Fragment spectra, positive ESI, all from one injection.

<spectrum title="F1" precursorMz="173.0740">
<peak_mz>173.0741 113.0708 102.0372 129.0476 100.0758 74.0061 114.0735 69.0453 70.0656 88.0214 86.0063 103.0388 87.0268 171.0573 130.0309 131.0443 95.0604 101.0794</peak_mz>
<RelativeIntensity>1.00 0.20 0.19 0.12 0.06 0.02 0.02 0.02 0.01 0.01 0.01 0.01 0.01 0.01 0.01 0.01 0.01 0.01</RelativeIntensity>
<ion>"C7H13N2OS+ precursor" "C5H9N2O+" "C4H8NS+" "C5H9N2S+" "C5H10NO+" "C2H4NS+" "" "C3H5N2+" "C4H8N+" "C3H6NS+" "C3H4NS+" "" "" "" "" "" "" ""</ion>
</spectrum>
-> Likely formula C7H12N2OS ([M+H]+, ion C7H13N2OS+). Eluted at 16 s.
Ranked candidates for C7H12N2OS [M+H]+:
  38% 4-(4,5-dihydro-1,3-thiazol-2-yl)morpholine, C1CSC(N2CCOCC2)=N1
  62% other

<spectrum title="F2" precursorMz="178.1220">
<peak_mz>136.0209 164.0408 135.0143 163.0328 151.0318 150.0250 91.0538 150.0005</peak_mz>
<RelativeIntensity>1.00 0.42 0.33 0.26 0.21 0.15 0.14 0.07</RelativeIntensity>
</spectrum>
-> Best ion formula, uncertain: C11H16NO+. Some main peaks are unassigned, so the spectrum may be mixed. Eluted at 200 s.

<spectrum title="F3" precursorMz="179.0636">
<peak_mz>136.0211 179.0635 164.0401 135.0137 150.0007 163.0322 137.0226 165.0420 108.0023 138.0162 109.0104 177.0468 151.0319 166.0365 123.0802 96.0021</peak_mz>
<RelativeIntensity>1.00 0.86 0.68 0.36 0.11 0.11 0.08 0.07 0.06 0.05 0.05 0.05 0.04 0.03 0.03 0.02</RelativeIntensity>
<ion>"C7H6NS+" "C9H11N2S+ precursor" "C8H8N2S+•" "C7H5NS+•" "" "C8H7N2S+" "" "" "" "" "C6H5S+" "" "C7H7N2S+" "" "" ""</ion>
</spectrum>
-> Tentatively N,N-dimethyl-1,3-benzothiazol-2-amine, CN(C)c1nc2ccccc2s1 (C9H10N2S, [M+H]+). Eluted at 202 s.
Ranked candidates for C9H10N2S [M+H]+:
  67% N,N-dimethyl-1,3-benzothiazol-2-amine, CN(C)c1nc2ccccc2s1
  33% other

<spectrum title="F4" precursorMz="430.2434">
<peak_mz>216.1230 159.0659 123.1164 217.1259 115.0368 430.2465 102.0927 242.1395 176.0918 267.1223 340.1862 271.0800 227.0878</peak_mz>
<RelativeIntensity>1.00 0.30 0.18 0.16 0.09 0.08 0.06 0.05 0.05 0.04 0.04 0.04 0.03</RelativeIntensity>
<ion>"C10H18NO4+" "C7H11O4+ from *CCOC(=O)CCC(=O)OC" "C9H15+" "" "" "C21H36NO8+ precursor" "" "" "C7H14NO4+" "" "" "" ""</ion>
</spectrum>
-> [M+H]+ of C21H35NO8, probably COC(=O)CCC(=O)OCCN1C(C)(C)CC(OC(=O)CCC(=O)OC)CC1(C)C. Likely class: Carboxylic acids and derivatives. Eluted at 235 s.
Ranked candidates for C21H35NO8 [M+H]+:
  77% COC(=O)CCC(=O)OCCN1C(C)(C)CC(OC(=O)CCC(=O)OC)CC1(C)C
  23% other

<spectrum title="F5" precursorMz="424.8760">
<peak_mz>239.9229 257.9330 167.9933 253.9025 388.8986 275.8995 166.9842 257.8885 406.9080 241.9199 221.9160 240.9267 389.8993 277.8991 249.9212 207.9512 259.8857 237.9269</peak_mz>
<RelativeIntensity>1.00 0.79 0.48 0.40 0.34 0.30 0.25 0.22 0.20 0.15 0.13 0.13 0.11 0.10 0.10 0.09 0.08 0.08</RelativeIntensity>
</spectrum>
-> Likely inorganic or metal-containing ion. Eluted at 265 s.

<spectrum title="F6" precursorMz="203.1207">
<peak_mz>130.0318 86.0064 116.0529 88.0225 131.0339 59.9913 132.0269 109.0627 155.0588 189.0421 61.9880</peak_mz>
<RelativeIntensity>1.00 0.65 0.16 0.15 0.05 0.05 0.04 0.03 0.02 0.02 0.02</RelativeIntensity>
<ion>"C5H8NOS+ from *C(=S)N1CCOCC1" "C3H4NS+" "C5H10NS+ from *C(=S)N(CC)CC" "" "" "" "" "" "" "" ""</ion>
</spectrum>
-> [M+H]+ of C9H18N2OS, probably N,N-diethylmorpholine-4-carbothioamide, CCN(CC)C(=S)N1CCOCC1. Likely class: Oxazinanes. Eluted at 265 s.
Ranked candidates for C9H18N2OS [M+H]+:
  77% N,N-diethylmorpholine-4-carbothioamide, CCN(CC)C(=S)N1CCOCC1
  23% other

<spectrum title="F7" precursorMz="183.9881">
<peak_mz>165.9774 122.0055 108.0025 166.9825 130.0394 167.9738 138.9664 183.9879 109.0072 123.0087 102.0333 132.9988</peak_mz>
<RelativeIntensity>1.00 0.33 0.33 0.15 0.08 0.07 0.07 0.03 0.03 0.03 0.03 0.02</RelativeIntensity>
<ion>"C7H4NS2+" "C6H4NS+" "C6H4S+•" "" "" "" "" "C7H6NOS2+ precursor" "" "" "" ""</ion>
</spectrum>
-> Tentatively 2-hydroxysulfanyl-1,3-benzothiazole, OSc1nc2ccccc2s1 (C7H5NOS2, [M+H]+). Eluted at 266 s.
Ranked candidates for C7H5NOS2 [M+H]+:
  60% 2-hydroxysulfanyl-1,3-benzothiazole, OSc1nc2ccccc2s1
  40% other

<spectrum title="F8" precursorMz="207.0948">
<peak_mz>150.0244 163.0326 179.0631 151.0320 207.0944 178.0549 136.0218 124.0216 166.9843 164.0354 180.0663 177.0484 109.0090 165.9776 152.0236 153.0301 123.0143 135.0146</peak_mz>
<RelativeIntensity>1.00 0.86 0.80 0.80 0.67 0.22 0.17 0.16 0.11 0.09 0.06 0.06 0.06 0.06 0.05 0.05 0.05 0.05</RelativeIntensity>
<ion>"C7H6N2S+•" "C8H7N2S+" "C9H11N2S+" "C7H7N2S+" "C11H15N2S+ precursor" "C9H10N2S+•" "C7H6NS+" "C6H6NS+" "" "" "" "C9H9N2S+" "" "" "" "" "" ""</ion>
</spectrum>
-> Tentatively N,N-diethyl-1,3-benzothiazol-2-amine, CCN(CC)c1nc2ccccc2s1 (C11H14N2S, [M+H]+). Likely class: Benzothiazoles. Eluted at 271 s.
Ranked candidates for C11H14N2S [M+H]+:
  66% N,N-diethyl-1,3-benzothiazol-2-amine, CCN(CC)c1nc2ccccc2s1
  34% other

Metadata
Source given for the study: food metagenome
Instrument: maXis
Sample metadata: method: C18 RP-UHPLC, Bruker maXis Impact Q-TOF, positive mode LC-MS/MS; material: food and beverage; extract: ethanol
Data set: Global Foodomics dataset 3500
MassIVE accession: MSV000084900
